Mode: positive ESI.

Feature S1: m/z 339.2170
93.0700  27 <C7H9+>; 95.0856  28 <C7H11+>; 105.0700  12 <C8H9+>; 107.0857  21 <C8H11+>; 109.0649  36 <C7H9O+>; 119.0857  69 <C9H11+>; 121.1012  12 <C9H13+>; 137.0962  15 <C9H13O+>; 145.1013  24 <C11H13+>; 157.1014  36 <C12H13+>; 159.1171  100 <C12H15+>; 167.0707  12 <C9H11O3+>; 171.1171  14 <C13H15+>; 175.1120  26 <C12H15O+>; 187.1483  42 <C14H19+>; 197.1327  34; 211.1485  25 <C16H19+>; 215.1435  33; 239.1434  12 <C17H19O+>; 257.1538  15 <C17H21O2+ (C2H10O3 lost)>; 271.1691  15 <C18H23O2+ (CH8O3 lost)>; 289.1793  26 <C18H25O3+ (CH6O2 lost)>
What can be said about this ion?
Ion C19H31O5+, likely [M+H]+ of C19H30O5; structure open. Estimated probability 0.85. Retention time: 501 s.

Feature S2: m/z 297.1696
101.0599  22 <C5H9O2+>; 107.0856  20 <C8H11+>; 129.0547  23 <C6H9O3+>; 131.0856  20 <C10H11+>; 145.1013  39 <C11H13+>; 149.0963  57 <C10H13O+>; 159.1171  47 <C12H15+>; 163.1120  35 <C11H15O+>; 187.1120  51 <C13H15O+>; 191.1069  65 <C12H15O2+>; 205.1227  54 <C13H17O2+ (C3H8O3 lost)>; 205.1588  29 <C14H21O+ (C2H4O4 lost)>; 215.1071  21 <C14H15O2+ (C2H10O3 lost)>; 219.1385  43 <C14H19O2+ (C2H6O3 lost)>; 223.1330  100 <C13H19O3+ (C3H6O2 lost)>; 233.1175  90 <C14H17O3+ (C2H8O2 lost)>; 237.1113  29; 247.1331  26 <C15H19O3+ (CH6O2 lost)>; 247.1696  30; 265.1076  23; 265.1436  32 <C15H21O4+ (CH4O lost)>; 279.1970  69
What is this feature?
Ion C16H25O5+, likely [M+H]+ of C16H24O5; structure open. Estimated probability 0.84. Retention time: 508 s.

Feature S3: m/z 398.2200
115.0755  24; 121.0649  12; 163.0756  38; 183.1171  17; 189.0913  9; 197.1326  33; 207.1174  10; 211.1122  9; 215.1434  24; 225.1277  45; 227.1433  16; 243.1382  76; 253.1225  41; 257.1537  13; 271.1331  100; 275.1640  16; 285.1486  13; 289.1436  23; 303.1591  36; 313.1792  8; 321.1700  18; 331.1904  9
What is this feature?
Reads as calcium adduct ion (CaC16H38O8+). Estimated probability 0.59. Retention time: 517 s.

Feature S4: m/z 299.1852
95.0856  14 <C7H11+>; 105.0699  15 <C8H9+>; 107.0856  12 <C8H11+>; 115.0755  20 <C6H11O2+>; 119.0856  25 <C9H11+>; 123.0805  20 <C8H11O+>; 133.1013  45 <C10H13+>; 147.1171  9 <C11H15+>; 151.1119  32 <C10H15O+>; 161.0963  32 <C11H13O+>; 161.1326  31 <C12H17+>; 171.1170  17 <C13H15+>; 179.1068  79 <C11H15O2+>; 189.1276  100 <C13H17O+>; 193.1225  29 <C12H17O2+>; 207.1382  78 <C13H19O2+ (C3H8O3 lost)>; 211.1331  9 <C12H19O3+ (C4H8O2 lost)>; 217.1226  70 <C14H17O2+ (C2H10O3 lost)>; 221.1535  12 <C14H21O2+ (C2H6O3 lost)>; 235.1330  71 <C14H19O3+ (C2H8O2 lost)>; 249.1486  16 <C15H21O3+ (CH6O2 lost)>; 267.1593  15 <C15H23O4+ (CH4O lost)>
Which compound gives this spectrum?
Ion C16H27O5+, likely [M+H]+ of C16H26O5; structure open. Estimated probability 0.85. Retention time: 521 s.

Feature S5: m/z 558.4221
99.0806  5 <C6H11O+>; 101.0963  4; 115.0755  12 <C6H11O2+>; 117.0911  100 <C6H13O2+>; 131.0704  15 <C6H11O3+>; 145.0862  7 <C7H13O3+>; 175.1331  44 <C9H19O3+>; 233.1751  15 <C12H25O4+>; 291.2163  3; 447.3479  7; 541.3919  3
Annotation?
Tentatively PPG (9), CC(O)COC(C)COC(C)COC(C)COC(C)COC(C)COC(C)COC(C)COC(C)CO (C27H56O10, [M+NH4]+). Estimated probability 0.66. Retention time: 506 s.
Ranked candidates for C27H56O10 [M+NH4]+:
- PPG (9), CC(O)COC(C)COC(C)COC(C)COC(C)COC(C)COC(C)COC(C)COC(C)CO: 0.66
- other: 0.34

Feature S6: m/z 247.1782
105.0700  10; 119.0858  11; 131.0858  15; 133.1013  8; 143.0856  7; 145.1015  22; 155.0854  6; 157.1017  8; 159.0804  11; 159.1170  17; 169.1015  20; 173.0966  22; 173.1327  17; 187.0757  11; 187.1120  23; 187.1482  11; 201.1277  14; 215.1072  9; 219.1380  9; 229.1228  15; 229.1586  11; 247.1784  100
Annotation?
The ion is C13H24N2NaO+. Another ion of the same compound would help confirm this. Retention time: 510 s.

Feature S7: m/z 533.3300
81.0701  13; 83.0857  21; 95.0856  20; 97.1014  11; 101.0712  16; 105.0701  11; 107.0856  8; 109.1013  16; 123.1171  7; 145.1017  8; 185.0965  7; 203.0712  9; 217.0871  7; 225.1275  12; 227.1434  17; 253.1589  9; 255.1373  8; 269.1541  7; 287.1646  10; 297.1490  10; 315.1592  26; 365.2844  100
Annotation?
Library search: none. Ranked ion formulas (unconfirmed): C31H49O5S+, score 0.74. If C31H49O5S+: main product ions: 365.2844 C26H37O+, 315.1592 C19H23O4+, 297.1490 C19H21O3+, 287.1646 C18H23O3+, 269.1541 C18H21O2+, 255.1373 C17H19O2+, 253.1589 C18H21O+, 227.1434 C16H19O+, 225.1275 C16H17O+, 217.0871 C13H13O3+, 203.0712 C12H11O3+, 185.0965 C13H13O+, 145.1017 C11H13+, 123.1171 C9H15+, 109.1013 C8H13+, 107.0856 C8H11+, 105.0701 C8H9+, 97.1014 C7H13+, 95.0856 C7H11+, 83.0857 C6H11+, 81.0701 C6H9+. Retention time: 523 s.

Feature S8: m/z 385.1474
93.0700  2 <C7H9+>; 107.0858  3 <C8H11+>; 109.1013  3 <C8H13+>; 133.1015  3 <C10H13+>; 143.0856  2 <C11H11+>; 145.1014  3 <C11H13+>; 157.1018  2 <C12H13+>; 173.0961  2 <C12H13O+>; 183.1177  2 <C14H15+>; 197.1331  3 <C15H17+>; 215.1432  6 <C15H19O+>; 229.0318  3 <C7H10NaO7+>; 243.1387  3; 261.1486  5; 275.1643  7; 283.0791  6 <C11H16NaO7+>; 285.0945  40 <C11H18NaO7+>; 303.1584  7; 311.1103  3 <C13H20NaO7+ (C3H6O2 lost)>; 321.1707  4; 329.0843  4 <C12H18NaO9+ (C4H8 lost)>; 385.1482  100 <precursor>
Identity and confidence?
Ion C16H26NaO9+, likely [M+Na]+ of C16H26O9; structure open. Another ion of the same compound would help confirm this. Estimated probability 0.74. Retention time: 517 s.

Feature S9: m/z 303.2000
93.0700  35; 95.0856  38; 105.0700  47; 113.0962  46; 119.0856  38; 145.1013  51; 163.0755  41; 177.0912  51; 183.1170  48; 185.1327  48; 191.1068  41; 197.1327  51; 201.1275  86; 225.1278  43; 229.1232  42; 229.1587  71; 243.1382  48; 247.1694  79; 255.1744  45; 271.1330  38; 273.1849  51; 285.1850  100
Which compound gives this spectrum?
Reads as calcium adduct ion (CaC18H31O+). Estimated probability 0.53. Retention time: 517 s.

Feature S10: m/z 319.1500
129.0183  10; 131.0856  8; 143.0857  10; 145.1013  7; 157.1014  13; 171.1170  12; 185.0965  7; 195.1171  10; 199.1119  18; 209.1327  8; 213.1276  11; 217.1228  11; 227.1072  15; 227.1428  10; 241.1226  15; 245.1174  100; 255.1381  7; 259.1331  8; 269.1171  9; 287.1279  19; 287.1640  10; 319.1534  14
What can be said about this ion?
Reads as calcium adduct ion (CaC13H29NO3S+). Estimated probability 0.64. Retention time: 521 s.

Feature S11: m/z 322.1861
111.0077  4 <C5H3O3+>; 129.0182  100 <C5H5O4+>; 139.0026  6; 157.0132  6 <C6H5O5+>; 185.0809  76; 203.0914  11 <C9H15O5+>; 259.1539  7 <C13H23O5+ (CH5NO2 lost)>
What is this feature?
Tentatively 1,3-Dibutyl citrate, CCCCOC(=O)CC(O)(CC(=O)OCCCC)C(=O)O or a related isomer (C14H24O7, [M+NH4]+). Estimated probability 0.51. Retention time: 513 s.
Ranked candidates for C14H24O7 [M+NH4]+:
- 1,3-Dibutyl citrate, CCCCOC(=O)CC(O)(CC(=O)OCCCC)C(=O)O: 0.28
- 5-butoxy-3-butoxycarbonyl-3-hydroxy-5-oxopentanoic acid, CCCCOC(=O)CC(O)(CC(=O)O)C(=O)OCCCC: 0.09
- other: 0.63

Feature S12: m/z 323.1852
111.0076  3; 129.0182  100 <C5H5O4+>; 130.0215  54; 139.0025  4; 157.0132  6 <C6H5O5+>; 158.0165  4; 185.0809  40 <C9H13O4+>; 186.0842  68; 203.0912  6 <C9H15O5+>; 204.0948  10; 260.1572  9; 273.1483  5 <C17H21O3+ (CH6O2 lost)>
Identity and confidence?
Ion C18H27O5+, likely [M+H]+ of C18H26O5; structure open. Estimated probability 0.77. Retention time: 512 s.

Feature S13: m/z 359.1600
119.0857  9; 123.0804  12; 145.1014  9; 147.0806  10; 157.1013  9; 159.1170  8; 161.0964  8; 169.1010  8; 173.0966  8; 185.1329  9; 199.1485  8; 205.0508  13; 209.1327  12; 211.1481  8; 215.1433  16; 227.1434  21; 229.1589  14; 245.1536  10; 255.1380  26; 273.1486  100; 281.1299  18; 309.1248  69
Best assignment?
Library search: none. Ranked ion formulas (unconfirmed): C19H23N2O5+, score 0.85. The first would be C19H22N2O5 as [M+H]+. If C19H23N2O5+: peaks explained: 309.1248 C18H17N2O3+, 281.1299 C17H17N2O2+, 273.1486 C17H21O3+, 255.1380 C17H19O2+, 245.1536 C16H21O2+, 229.1589 C16H21O+, 227.1434 C16H19O+, 215.1433 C15H19O+, 211.1481 C16H19+, 209.1327 C16H17+, 205.0508 C11H9O4+, 199.1485 C15H19+, 185.1329 C14H17+, 173.0966 C12H13O+, 169.1010 C13H13+, 161.0964 C11H13O+, 159.1170 C12H15+, 157.1013 C12H13+, 147.0806 C10H11O+, 145.1014 C11H13+, 123.0804 C8H11O+, 119.0857 C9H11+. Retention time: 512 s.

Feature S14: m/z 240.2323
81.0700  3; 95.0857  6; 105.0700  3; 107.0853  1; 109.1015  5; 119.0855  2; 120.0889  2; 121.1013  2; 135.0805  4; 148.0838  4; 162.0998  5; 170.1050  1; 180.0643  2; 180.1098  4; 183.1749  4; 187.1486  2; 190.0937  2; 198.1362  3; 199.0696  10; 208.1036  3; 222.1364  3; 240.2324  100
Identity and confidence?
Best ion formula, uncertain: C15H30NO+. This scan alone may not settle the call. Retention time: 514 s.

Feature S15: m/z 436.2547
83.0493  7 <C5H7O+>; 101.0599  15 <C5H9O2+>; 111.0442  70 <C6H7O2+>; 115.0755  11 <C6H11O2+>; 129.0547  37 <C6H9O3+>; 143.0704  32 <C7H11O3+>; 147.0654  8 <C6H11O4+>; 161.0811  18 <C7H13O4+>; 169.0863  9 <C9H13O3+>; 183.1018  34 <C10H15O3+>; 187.0967  53 <C9H15O4+>; 201.1123  86 <C10H17O4+>; 215.1281  65 <C11H19O4+>; 241.1436  20 <C13H21O4+>; 259.1541  100 <C13H23O5+>; 401.2179  28 <C20H33O8+ (H2O + NH3 lost)>
What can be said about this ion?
Likely (AA-BD)2 linear, O=C(O)CCCCC(=O)OCCCCOC(=O)CCCCC(=O)OCCCCO or a close isomer (C20H34O9, [M+NH4]+). Estimated probability 0.86. Retention time: 516 s.

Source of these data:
Source given for the study: environmental samples
Instrument: Q Exactive
Sample: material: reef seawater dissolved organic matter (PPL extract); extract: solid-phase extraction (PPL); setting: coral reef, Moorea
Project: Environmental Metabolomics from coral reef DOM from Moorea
